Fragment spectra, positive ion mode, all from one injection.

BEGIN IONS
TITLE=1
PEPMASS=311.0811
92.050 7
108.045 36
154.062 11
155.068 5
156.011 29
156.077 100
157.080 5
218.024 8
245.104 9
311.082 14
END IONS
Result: Likely Sulfadimethoxine, COc1cc(NS(=O)(=O)c2ccc(N)cc2)nc(OC)n1 (C12H14N4O4S, [M+H]+). Class: Benzene and substituted derivatives. Confidence 0.79. RT = 4.4 min.
Chance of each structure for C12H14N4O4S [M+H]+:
Sulfadimethoxine, COc1cc(NS(=O)(=O)c2ccc(N)cc2)nc(OC)n1 0.79
sulphamoprine, COc1cc(OC)nc(NS(=O)(=O)c2ccc(N)cc2)n1 0.09
Sulfadoxine, COc1ncnc(NS(=O)(=O)c2ccc(N)cc2)c1OC 0.05
other 0.07

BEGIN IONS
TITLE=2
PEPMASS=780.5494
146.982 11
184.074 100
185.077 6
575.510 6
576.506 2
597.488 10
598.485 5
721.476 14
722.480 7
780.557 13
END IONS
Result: Precursor loses C3H9N to 721.476. Tentative composition C42H80NNaO8P+. Confidence 0.62. RT = 9.2 min

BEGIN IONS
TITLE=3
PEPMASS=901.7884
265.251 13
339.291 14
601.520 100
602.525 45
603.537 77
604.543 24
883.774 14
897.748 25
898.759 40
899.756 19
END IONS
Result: Precursor loses H2O to 883.774. C57H105O7+; most likely C57H104O7 as [M+H]+. No structure assigned. Confidence 0.98. RT = 10.0 min

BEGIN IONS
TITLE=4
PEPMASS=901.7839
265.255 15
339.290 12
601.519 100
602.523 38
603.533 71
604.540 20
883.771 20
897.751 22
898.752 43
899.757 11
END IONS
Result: Precursor loses H2O to 883.771. C57H105O7+; most likely C57H104O7 as [M+H]+. No structure assigned. Class: Glycerolipids. Confidence 0.98. RT = 10.0 min

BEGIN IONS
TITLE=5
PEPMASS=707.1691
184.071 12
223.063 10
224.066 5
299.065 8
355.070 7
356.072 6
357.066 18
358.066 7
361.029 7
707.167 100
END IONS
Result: Reads as siloxane background ion. A better scan would help confirm this. Confidence 0.93. RT = 10.1 min

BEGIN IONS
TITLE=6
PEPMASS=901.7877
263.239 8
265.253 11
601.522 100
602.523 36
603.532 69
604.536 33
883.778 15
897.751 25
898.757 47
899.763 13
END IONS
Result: Precursor loses H2O to 883.778. C57H105O7+; most likely C57H104O7 as [M+H]+. No structure assigned. Class: Glycerolipids. Confidence 0.98. RT = 10.1 min

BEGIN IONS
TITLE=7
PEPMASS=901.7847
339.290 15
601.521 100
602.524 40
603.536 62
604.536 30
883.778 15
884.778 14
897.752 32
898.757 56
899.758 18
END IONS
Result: C57H105O7+; most likely C57H104O7 as [M+H]+. No structure assigned. Class: Glycerolipids. Confidence 0.98. RT = 10.1 min

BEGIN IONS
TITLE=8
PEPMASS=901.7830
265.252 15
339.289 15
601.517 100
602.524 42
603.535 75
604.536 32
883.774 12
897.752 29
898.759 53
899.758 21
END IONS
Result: Precursor loses H2O to 883.774. C57H105O7+; most likely C57H104O7 as [M+H]+. No structure assigned. Class: Glycerolipids. Confidence 0.98. RT = 10.3 min

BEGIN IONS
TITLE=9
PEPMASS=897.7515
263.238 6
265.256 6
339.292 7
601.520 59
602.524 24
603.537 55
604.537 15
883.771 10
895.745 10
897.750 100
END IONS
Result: Tentative composition C55H102NaO7+. RT = 10.4 min

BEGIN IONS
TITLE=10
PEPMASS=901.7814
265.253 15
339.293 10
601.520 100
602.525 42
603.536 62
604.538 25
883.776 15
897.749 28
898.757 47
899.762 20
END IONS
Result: C57H105O7+; most likely C57H104O7 as [M+H]+. No structure assigned. Class: Glycerolipids. Confidence 0.98. RT = 10.4 min

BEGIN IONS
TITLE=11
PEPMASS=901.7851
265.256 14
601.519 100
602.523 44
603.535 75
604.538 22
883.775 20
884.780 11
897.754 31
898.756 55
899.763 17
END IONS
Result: Precursor loses H2O to 883.775. C57H105O7+; most likely C57H104O7 as [M+H]+. No structure assigned. Class: Glycerolipids. Confidence 0.98. RT = 10.5 min

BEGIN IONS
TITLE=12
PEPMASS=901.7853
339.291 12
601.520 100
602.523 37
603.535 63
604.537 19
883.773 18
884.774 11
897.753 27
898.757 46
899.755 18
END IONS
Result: Precursor loses H2O to 883.773. C57H105O7+; most likely C57H104O7 as [M+H]+. No structure assigned. Class: Glycerolipids. Confidence 0.98. RT = 10.6 min

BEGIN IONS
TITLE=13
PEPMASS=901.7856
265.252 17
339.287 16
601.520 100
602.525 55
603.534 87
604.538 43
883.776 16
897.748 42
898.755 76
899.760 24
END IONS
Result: Precursor loses H2O to 883.776. C57H105O7+; most likely C57H104O7 as [M+H]+. No structure assigned. Class: Glycerolipids. Confidence 0.98. RT = 10.7 min

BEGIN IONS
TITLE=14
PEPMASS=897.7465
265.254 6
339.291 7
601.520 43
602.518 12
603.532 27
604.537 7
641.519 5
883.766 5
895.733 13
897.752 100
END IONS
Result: Unassigned. RT = 10.8 min

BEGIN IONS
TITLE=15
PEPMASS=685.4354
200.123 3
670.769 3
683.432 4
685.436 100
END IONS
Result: Ion formula C42H63NaO4P+; adduct and structure open. This ion alone may not settle the call. RT = 11.7 min

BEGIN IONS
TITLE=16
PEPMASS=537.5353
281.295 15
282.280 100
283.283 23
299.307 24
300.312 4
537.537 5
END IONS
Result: [M+H]+ of C34H68N2O2; a weak lead is N-[2-(hexadecanoylamino)ethyl]hexadecanamide, CCCCCCCCCCCCCCCC(=O)NCCNC(=O)CCCCCCCCCCCCCCC or something close to it. Class: Fatty Acyls. Confidence 0.68. RT = 11.9 min.
Chance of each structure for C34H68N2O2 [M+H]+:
N-[2-(hexadecanoylamino)ethyl]hexadecanamide, CCCCCCCCCCCCCCCC(=O)NCCNC(=O)CCCCCCCCCCCCCCC 0.68
other 0.32

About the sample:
Source given for the study: food metagenome
MS platform: maXis
Sample metadata: extract: ethanol-water; material: beverage; method: C18 reverse phase, positive ESI, maXis Impact HD
Study: GFOP - Food - Plate1-26;28
